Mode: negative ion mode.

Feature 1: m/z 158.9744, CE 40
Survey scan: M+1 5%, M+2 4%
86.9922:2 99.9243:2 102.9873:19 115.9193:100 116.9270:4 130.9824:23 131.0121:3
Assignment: Likely inorganic or metal-containing ion. Retention 0.6 min.

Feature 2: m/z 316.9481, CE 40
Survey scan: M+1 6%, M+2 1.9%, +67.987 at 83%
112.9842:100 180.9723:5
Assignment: Likely salt cluster ion: C5HO6F6Na2-. This scan alone may not settle the call. Retention 0.6 min.

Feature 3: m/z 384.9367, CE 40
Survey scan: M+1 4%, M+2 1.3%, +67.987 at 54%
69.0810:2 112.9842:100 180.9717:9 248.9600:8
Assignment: Likely salt cluster ion: C6O6F9Na2-. Retention 0.6 min.

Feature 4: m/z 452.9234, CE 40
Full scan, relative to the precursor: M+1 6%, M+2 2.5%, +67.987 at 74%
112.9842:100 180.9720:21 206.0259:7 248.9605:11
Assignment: Likely inorganic or metal-containing ion. Retention 0.6 min.

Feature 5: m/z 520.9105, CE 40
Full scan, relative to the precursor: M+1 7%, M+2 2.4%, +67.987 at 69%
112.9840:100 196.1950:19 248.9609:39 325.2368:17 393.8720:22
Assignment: Likely inorganic or metal-containing ion. Retention 0.6 min.

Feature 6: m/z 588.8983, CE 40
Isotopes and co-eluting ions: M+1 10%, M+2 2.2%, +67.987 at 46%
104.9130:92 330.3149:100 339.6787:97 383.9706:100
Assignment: Likely inorganic or metal-containing ion. Retention 0.6 min.

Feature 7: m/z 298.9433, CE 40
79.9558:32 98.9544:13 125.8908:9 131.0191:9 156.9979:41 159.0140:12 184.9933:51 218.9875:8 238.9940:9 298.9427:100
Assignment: Likely inorganic or metal-containing ion. This scan alone may not settle the call. Retention 0.6 min.

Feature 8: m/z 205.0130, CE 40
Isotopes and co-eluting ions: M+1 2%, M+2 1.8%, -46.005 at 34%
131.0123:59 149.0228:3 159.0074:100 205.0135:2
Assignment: Neutral losses: CH2O2 to 159.0074, C2H2O3 to 131.0123. Ranked ion formulas (unconfirmed): C4H6N4O4P-, score 0.15. Retention 0.6 min.

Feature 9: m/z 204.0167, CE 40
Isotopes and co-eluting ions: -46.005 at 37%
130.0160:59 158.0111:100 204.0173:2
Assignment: Likely metal adduct ion. Retention 0.6 min.

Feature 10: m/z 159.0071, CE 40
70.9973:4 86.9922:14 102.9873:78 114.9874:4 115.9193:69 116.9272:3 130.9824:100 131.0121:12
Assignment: Likely inorganic or metal-containing ion. The spectrum may be mixed. Retention 0.6 min.

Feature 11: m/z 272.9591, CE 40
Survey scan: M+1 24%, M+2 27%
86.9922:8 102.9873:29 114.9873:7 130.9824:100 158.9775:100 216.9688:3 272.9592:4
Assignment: Likely inorganic or metal-containing ion. Retention 0.6 min.

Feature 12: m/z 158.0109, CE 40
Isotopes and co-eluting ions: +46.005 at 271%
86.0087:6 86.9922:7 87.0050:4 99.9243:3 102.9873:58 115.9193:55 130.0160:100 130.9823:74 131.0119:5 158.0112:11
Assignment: Likely inorganic or metal-containing ion. This scan alone may not settle the call. Retention 0.6 min.

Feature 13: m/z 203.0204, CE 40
87.0051:4 115.0195:5 116.9272:23 129.0196:63[C5H5O4- loss of C2H2O3] 130.0159:6 131.0124:6 142.9234:4 157.0150:100[C6H5O5- loss of CH2O2] 158.0112:8 175.0197:4
Assignment: Tentative composition C7H7O7-. The call may need more than this one scan. The spectrum may be mixed. Retention 0.6 min.

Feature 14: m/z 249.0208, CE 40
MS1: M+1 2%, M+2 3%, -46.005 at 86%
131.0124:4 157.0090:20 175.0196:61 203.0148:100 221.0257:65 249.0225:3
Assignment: Likely calcium adduct ion: CaC8H14O4Cl-. Retention 0.6 min.

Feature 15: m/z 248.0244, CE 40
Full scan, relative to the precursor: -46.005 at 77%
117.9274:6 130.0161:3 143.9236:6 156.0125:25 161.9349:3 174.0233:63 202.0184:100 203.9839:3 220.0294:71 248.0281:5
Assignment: Neutral losses: CO to 220.0294, CH2O2 to 202.0184, C2H2O3 to 174.0233. Retention 0.6 min.

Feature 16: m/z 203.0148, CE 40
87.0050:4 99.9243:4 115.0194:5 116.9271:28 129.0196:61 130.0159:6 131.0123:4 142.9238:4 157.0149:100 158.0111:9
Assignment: Likely inorganic or metal-containing ion. This scan alone may not settle the call. The spectrum may be mixed. Retention 0.6 min.

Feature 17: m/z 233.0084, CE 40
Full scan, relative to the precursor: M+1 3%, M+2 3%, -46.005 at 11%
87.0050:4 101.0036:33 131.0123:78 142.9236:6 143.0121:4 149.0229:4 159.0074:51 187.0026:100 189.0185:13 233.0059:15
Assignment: Neutral losses: CO2 to 189.0185, CH2O2 to 187.0026, C2H2O3 to 159.0074. Ranked ion formulas (unconfirmed): C5H6N4O5P-, score 0.78. Assuming C5H6N4O5P-: main product ions: 189.0185 C4H6N4O3P-, 187.0026 C4H4N4O3P-. Retention 0.6 min.

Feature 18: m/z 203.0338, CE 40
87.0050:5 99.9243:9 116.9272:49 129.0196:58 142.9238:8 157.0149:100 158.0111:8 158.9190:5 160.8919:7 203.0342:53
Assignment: Likely inorganic or metal-containing ion. This scan alone may not settle the call. The spectrum may be mixed. Retention 0.6 min.

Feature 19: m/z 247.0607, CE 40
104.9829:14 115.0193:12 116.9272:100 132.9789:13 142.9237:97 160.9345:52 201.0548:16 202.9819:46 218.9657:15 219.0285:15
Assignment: No confident match or formula. The spectrum may be mixed. Retention 0.6 min.

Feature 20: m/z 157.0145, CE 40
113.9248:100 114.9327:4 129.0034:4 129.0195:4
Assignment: Likely inorganic or metal-containing ion. The spectrum may be mixed. Retention 0.6 min.

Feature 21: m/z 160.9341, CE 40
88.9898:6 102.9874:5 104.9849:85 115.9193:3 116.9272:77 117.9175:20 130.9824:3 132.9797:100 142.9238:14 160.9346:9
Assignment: Likely inorganic or metal-containing ion. The spectrum may be mixed. Retention 0.6 min.

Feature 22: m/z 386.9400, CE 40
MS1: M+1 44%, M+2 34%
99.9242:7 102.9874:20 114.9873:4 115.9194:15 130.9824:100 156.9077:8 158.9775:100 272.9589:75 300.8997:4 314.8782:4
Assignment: Likely inorganic or metal-containing ion. Retention 0.6 min.

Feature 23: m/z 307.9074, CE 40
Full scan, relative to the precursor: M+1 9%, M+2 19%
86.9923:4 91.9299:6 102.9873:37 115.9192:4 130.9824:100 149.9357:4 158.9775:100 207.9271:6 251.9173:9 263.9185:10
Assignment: Likely inorganic or metal-containing ion. Retention 0.6 min.

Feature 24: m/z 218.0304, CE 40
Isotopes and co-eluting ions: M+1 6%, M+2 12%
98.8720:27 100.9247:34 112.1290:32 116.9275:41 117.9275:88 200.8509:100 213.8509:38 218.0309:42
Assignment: Likely inorganic or metal-containing ion. Retention 0.6 min.

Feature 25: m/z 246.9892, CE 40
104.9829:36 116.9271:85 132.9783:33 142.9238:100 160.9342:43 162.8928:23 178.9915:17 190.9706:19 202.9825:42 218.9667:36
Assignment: Likely inorganic or metal-containing ion. The spectrum may be mixed. Retention 0.6 min.

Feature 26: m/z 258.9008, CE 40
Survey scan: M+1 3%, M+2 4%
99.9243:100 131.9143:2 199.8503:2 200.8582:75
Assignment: Likely inorganic or metal-containing ion. Retention 0.6 min.

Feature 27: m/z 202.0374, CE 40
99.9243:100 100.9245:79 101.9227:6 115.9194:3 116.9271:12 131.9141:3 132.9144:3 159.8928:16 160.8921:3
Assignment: Likely inorganic or metal-containing ion. The spectrum may be mixed. Retention 0.6 min.

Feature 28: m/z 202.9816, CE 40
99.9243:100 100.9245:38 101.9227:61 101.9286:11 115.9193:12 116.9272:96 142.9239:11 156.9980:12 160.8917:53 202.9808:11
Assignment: Likely inorganic or metal-containing ion. The spectrum may be mixed. Retention 0.6 min.

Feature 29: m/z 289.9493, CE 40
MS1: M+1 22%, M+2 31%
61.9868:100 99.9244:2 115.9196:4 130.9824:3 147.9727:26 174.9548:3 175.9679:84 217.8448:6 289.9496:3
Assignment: Likely inorganic or metal-containing ion. Retention 0.6 min.

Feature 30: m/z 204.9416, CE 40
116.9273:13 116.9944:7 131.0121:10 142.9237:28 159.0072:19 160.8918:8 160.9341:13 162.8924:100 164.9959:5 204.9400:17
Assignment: Likely inorganic or metal-containing ion. The spectrum may be mixed. Retention 0.7 min.

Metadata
Organism or sample type: Mus musculus
Mass spectrometer: Thermo Q Exactive Plus Orbitrap
Time: 3 days post-surgery
Genotype: Fgf21 floxed control (wild type)
Material: heart
Treatment: sham surgery (control)
Method: negative ion mode, reversed phase C18
Run details: timepoint: 3 Days
Title: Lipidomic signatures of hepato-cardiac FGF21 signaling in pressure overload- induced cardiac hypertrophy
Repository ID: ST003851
